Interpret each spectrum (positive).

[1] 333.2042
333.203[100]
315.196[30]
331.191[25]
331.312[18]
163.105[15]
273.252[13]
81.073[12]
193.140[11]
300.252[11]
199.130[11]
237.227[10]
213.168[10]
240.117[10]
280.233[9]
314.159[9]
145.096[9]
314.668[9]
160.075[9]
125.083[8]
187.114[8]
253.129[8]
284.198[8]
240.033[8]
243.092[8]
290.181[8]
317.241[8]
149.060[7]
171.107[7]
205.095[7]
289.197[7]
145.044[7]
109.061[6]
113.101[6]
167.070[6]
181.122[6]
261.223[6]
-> By mass alone: 145.096 C6H13N2O2+. Formula: undetermined. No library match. Observed at 329 s.

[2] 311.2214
293.210[100] "C18H29O3+ loss of H2O"
294.216[20]
275.199[14] "C18H27O2+ loss of 2 H2O"
291.207[14]
125.096[12] "C8H13O+"
141.137[12]
83.045[9]
98.106[9]
99.081[9] "C6H11O+"
135.107[9]
158.116[9]
171.122[9]
277.216[9]
309.163[8]
165.084[8]
139.093[8]
172.080[8]
121.061[8]
215.099[8]
123.114[7]
294.182[7]
81.067[7]
257.229[7]
91.050[7]
249.131[7]
192.140[7]
209.160[7]
213.143[6]
218.982[6]
265.128[6]
292.205[6]
164.122[6]
167.063[6]
266.164[6]
253.109[6]
107.083[5]
-> C18H31O4+; most likely C18H30O4 as [M+H]+. No structure assigned. Confidence 0.81. Observed at 329 s.

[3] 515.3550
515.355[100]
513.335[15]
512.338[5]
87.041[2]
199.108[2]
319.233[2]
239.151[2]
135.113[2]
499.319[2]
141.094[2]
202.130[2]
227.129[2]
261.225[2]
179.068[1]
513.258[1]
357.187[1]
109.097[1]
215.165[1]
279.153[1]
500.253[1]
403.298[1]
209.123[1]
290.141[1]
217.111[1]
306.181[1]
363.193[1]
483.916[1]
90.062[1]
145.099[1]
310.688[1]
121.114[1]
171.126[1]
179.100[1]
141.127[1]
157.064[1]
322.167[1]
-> Ion formula probably C28H51O8+. This scan alone may not settle the call. Observed at 330 s.

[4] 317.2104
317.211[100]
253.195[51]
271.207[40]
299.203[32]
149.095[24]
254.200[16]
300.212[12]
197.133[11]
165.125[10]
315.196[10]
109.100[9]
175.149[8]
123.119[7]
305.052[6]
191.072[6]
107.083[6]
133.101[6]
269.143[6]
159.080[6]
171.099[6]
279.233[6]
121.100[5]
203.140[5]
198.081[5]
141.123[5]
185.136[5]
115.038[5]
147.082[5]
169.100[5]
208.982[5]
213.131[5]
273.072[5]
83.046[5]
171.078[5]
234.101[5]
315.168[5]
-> C20H29O3+; most likely C20H28O3 as [M+H]+. No structure assigned. Observed at 333 s.

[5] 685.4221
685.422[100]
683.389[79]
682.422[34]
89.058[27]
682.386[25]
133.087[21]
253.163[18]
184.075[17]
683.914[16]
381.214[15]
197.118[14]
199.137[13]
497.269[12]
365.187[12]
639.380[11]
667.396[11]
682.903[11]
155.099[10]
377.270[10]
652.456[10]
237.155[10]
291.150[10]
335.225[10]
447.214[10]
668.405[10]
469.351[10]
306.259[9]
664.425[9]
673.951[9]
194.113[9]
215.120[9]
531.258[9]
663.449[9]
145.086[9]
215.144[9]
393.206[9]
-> Precursor loses C2H6O to 639.380. By mass alone: 145.086 C7H13O3+. Formula: undetermined. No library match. Observed at 333 s.

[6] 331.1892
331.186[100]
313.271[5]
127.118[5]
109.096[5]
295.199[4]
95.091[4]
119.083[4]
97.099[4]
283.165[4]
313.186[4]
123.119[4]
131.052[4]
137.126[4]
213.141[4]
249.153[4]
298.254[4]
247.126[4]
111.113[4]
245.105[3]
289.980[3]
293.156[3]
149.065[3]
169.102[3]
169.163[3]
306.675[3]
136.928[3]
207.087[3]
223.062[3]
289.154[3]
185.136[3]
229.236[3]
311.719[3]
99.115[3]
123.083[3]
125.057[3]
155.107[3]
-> Ion formula probably C18H28NaO4+. This scan alone may not settle the call. Observed at 335 s.

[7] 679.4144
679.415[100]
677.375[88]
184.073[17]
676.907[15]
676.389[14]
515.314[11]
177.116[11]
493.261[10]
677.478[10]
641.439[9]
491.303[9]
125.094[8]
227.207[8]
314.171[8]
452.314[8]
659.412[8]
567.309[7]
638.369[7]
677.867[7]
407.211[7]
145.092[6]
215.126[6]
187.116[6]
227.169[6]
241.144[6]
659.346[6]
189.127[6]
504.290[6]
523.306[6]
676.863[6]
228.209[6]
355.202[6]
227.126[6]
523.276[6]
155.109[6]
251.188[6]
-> Ion formula probably C39H60NaO8+. This scan alone may not settle the call. Observed at 335 s.

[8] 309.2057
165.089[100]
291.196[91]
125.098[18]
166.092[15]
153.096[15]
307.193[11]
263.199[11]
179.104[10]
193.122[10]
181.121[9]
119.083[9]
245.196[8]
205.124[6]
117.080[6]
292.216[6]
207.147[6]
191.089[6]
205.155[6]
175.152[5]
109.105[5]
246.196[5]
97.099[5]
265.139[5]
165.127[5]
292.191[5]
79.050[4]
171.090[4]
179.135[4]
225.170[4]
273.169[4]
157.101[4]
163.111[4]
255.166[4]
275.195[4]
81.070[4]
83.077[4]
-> Ion formula probably C18H29O4+. Observed at 337 s.
